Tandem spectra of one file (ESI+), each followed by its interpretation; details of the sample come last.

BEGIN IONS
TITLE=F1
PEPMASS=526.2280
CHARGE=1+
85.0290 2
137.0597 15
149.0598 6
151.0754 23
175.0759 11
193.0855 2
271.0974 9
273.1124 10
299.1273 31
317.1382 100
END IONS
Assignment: [M+NH4]+ of C25H32O11; a weak lead is 4,7'-Epoxy-3'-methoxy-4',5,9,9'-lignanetetrol 9'-glucoside, COc1cc(C2Oc3c(O)cc(CCCO)cc3C2COC2OC(CO)C(O)C(O)C2O)ccc1O or something close to it. Likely class: 2-arylbenzofuran flavonoids. Confidence 0.52. Observed at 220 s.
Candidates for C25H32O11 [M+NH4]+, with the chance of each: 28% 4,7'-Epoxy-3'-methoxy-4',5,9,9'-lignanetetrol 9'-glucoside, COc1cc(C2Oc3c(O)cc(CCCO)cc3C2COC2OC(CO)C(O)C(O)C2O)ccc1O; 4% Massonianoside D, COc1cc(C2Oc3c(O)cc(CCCO)cc3C2CO)ccc1OC1OC(CO)C(O)C(O)C1O; 68% not listed
Peaks: m/z 317.1382 C18H21O5+; m/z 299.1273 C18H19O4+; m/z 273.1124 C16H17O4+; m/z 271.0974 C16H15O4+; m/z 175.0759 C11H11O2+; m/z 151.0754 C9H11O2+; m/z 149.0598 C9H9O2+; m/z 137.0597 C8H9O2+

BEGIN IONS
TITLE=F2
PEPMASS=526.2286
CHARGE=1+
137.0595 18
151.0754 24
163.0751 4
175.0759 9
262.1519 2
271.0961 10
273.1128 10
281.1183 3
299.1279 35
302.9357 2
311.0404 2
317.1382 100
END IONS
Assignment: [M+NH4]+ of C25H32O11; a weak lead is 4,7'-Epoxy-3'-methoxy-4',5,9,9'-lignanetetrol 9'-glucoside, COc1cc(C2Oc3c(O)cc(CCCO)cc3C2COC2OC(CO)C(O)C(O)C2O)ccc1O or something close to it. Likely class: 2-arylbenzofuran flavonoids. Confidence 0.52. Observed at 221 s.
Candidates for C25H32O11 [M+NH4]+, with the chance of each: 28% 4,7'-Epoxy-3'-methoxy-4',5,9,9'-lignanetetrol 9'-glucoside, COc1cc(C2Oc3c(O)cc(CCCO)cc3C2COC2OC(CO)C(O)C(O)C2O)ccc1O; 4% Massonianoside D, COc1cc(C2Oc3c(O)cc(CCCO)cc3C2CO)ccc1OC1OC(CO)C(O)C(O)C1O; 68% not listed
Peaks: m/z 317.1382 C18H21O5+; m/z 299.1279 C18H19O4+; m/z 273.1128 C16H17O4+; m/z 271.0961 C16H15O4+; m/z 175.0759 C11H11O2+; m/z 151.0754 C9H11O2+; m/z 137.0595 C8H9O2+

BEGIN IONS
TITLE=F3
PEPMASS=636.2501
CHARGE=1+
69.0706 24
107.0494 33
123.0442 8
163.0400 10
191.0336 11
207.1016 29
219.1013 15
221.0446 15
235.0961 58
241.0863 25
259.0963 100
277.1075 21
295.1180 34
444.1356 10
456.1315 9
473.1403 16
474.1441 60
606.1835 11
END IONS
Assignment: Ion formula probably C27H42NO16+. Confidence 0.64. Observed at 219 s.
Peaks: m/z 474.1441 C16H28NO15+; m/z 473.1403 C16H27NO15+•; m/z 444.1356 C15H26NO14+; m/z 295.1180 C15H19O6+; m/z 277.1075 C15H17O5+; m/z 259.0963 C15H15O4+; m/z 241.0863 C15H13O3+; m/z 235.0961 C13H15O4+; m/z 221.0446 C11H9O5+; m/z 219.1013 C13H15O3+; m/z 207.1016 C12H15O3+; m/z 191.0336 C10H7O4+; m/z 163.0400 C9H7O3+; m/z 123.0442 C7H7O2+; m/z 107.0494 C7H7O+; m/z 69.0706 C5H9+

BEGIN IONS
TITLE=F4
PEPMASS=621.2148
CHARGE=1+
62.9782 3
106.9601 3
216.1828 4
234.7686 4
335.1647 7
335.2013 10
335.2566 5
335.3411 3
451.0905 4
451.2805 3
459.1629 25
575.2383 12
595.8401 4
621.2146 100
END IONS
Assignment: Ion formula probably C28H38NaO14+. Observed at 220 s.

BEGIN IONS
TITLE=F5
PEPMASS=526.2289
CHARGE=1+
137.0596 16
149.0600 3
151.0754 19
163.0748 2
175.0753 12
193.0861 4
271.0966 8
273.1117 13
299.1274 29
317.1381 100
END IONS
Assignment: [M+NH4]+ of C25H32O11; a weak lead is 4,7'-Epoxy-3'-methoxy-4',5,9,9'-lignanetetrol 9'-glucoside, COc1cc(C2Oc3c(O)cc(CCCO)cc3C2COC2OC(CO)C(O)C(O)C2O)ccc1O or something close to it. Likely class: 2-arylbenzofuran flavonoids. Confidence 0.52. Observed at 223 s.
Candidates for C25H32O11 [M+NH4]+, with the chance of each: 28% 4,7'-Epoxy-3'-methoxy-4',5,9,9'-lignanetetrol 9'-glucoside, COc1cc(C2Oc3c(O)cc(CCCO)cc3C2COC2OC(CO)C(O)C(O)C2O)ccc1O; 4% Massonianoside D, COc1cc(C2Oc3c(O)cc(CCCO)cc3C2CO)ccc1OC1OC(CO)C(O)C(O)C1O; 68% not listed
Peaks: m/z 317.1381 C18H21O5+; m/z 299.1274 C18H19O4+; m/z 273.1117 C16H17O4+; m/z 271.0966 C16H15O4+; m/z 175.0753 C11H11O2+; m/z 151.0754 C9H11O2+; m/z 137.0596 C8H9O2+

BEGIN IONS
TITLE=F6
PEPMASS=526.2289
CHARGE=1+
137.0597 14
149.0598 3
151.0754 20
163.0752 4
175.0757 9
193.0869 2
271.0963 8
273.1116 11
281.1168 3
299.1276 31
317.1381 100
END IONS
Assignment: [M+NH4]+ of C25H32O11; a weak lead is 4,7'-Epoxy-3'-methoxy-4',5,9,9'-lignanetetrol 9'-glucoside, COc1cc(C2Oc3c(O)cc(CCCO)cc3C2COC2OC(CO)C(O)C(O)C2O)ccc1O or something close to it. Likely class: 2-arylbenzofuran flavonoids. Confidence 0.52. Observed at 224 s.
Candidates for C25H32O11 [M+NH4]+, with the chance of each: 28% 4,7'-Epoxy-3'-methoxy-4',5,9,9'-lignanetetrol 9'-glucoside, COc1cc(C2Oc3c(O)cc(CCCO)cc3C2COC2OC(CO)C(O)C(O)C2O)ccc1O; 4% Massonianoside D, COc1cc(C2Oc3c(O)cc(CCCO)cc3C2CO)ccc1OC1OC(CO)C(O)C(O)C1O; 68% not listed
Peaks: m/z 317.1381 C18H21O5+; m/z 299.1276 C18H19O4+; m/z 273.1116 C16H17O4+; m/z 271.0963 C16H15O4+; m/z 175.0757 C11H11O2+; m/z 151.0754 C9H11O2+; m/z 137.0597 C8H9O2+

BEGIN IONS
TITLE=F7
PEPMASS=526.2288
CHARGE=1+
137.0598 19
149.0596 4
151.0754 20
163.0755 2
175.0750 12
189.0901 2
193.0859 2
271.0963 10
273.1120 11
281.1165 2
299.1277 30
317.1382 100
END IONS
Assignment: [M+NH4]+ of C25H32O11; a weak lead is 4,7'-Epoxy-3'-methoxy-4',5,9,9'-lignanetetrol 9'-glucoside, COc1cc(C2Oc3c(O)cc(CCCO)cc3C2COC2OC(CO)C(O)C(O)C2O)ccc1O or something close to it. Likely class: 2-arylbenzofuran flavonoids. Confidence 0.52. Observed at 223 s.
Candidates for C25H32O11 [M+NH4]+, with the chance of each: 28% 4,7'-Epoxy-3'-methoxy-4',5,9,9'-lignanetetrol 9'-glucoside, COc1cc(C2Oc3c(O)cc(CCCO)cc3C2COC2OC(CO)C(O)C(O)C2O)ccc1O; 4% Massonianoside D, COc1cc(C2Oc3c(O)cc(CCCO)cc3C2CO)ccc1OC1OC(CO)C(O)C(O)C1O; 68% not listed
Peaks: m/z 317.1382 C18H21O5+; m/z 299.1277 C18H19O4+; m/z 273.1120 C16H17O4+; m/z 271.0963 C16H15O4+; m/z 175.0750 C11H11O2+; m/z 151.0754 C9H11O2+; m/z 137.0598 C8H9O2+

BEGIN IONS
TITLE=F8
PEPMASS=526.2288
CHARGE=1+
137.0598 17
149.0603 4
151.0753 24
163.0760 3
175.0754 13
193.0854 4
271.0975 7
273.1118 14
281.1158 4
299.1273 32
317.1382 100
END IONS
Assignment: [M+NH4]+ of C25H32O11; a weak lead is 4,7'-Epoxy-3'-methoxy-4',5,9,9'-lignanetetrol 9'-glucoside, COc1cc(C2Oc3c(O)cc(CCCO)cc3C2COC2OC(CO)C(O)C(O)C2O)ccc1O or something close to it. Likely class: 2-arylbenzofuran flavonoids. Confidence 0.52. Observed at 222 s.
Candidates for C25H32O11 [M+NH4]+, with the chance of each: 28% 4,7'-Epoxy-3'-methoxy-4',5,9,9'-lignanetetrol 9'-glucoside, COc1cc(C2Oc3c(O)cc(CCCO)cc3C2COC2OC(CO)C(O)C(O)C2O)ccc1O; 4% Massonianoside D, COc1cc(C2Oc3c(O)cc(CCCO)cc3C2CO)ccc1OC1OC(CO)C(O)C(O)C1O; 68% not listed
Peaks: m/z 317.1382 C18H21O5+; m/z 299.1273 C18H19O4+; m/z 273.1118 C16H17O4+; m/z 271.0975 C16H15O4+; m/z 193.0854 C11H13O3+; m/z 175.0754 C11H11O2+; m/z 151.0753 C9H11O2+; m/z 149.0603 C9H9O2+; m/z 137.0598 C8H9O2+

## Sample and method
Species: Origanum
MS platform: Orbitrap Fusion
Study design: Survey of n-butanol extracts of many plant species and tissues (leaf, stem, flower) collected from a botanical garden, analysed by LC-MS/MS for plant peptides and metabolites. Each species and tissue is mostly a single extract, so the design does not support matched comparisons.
Setting: botanical garden, adult live plants
Material: leaf
Title: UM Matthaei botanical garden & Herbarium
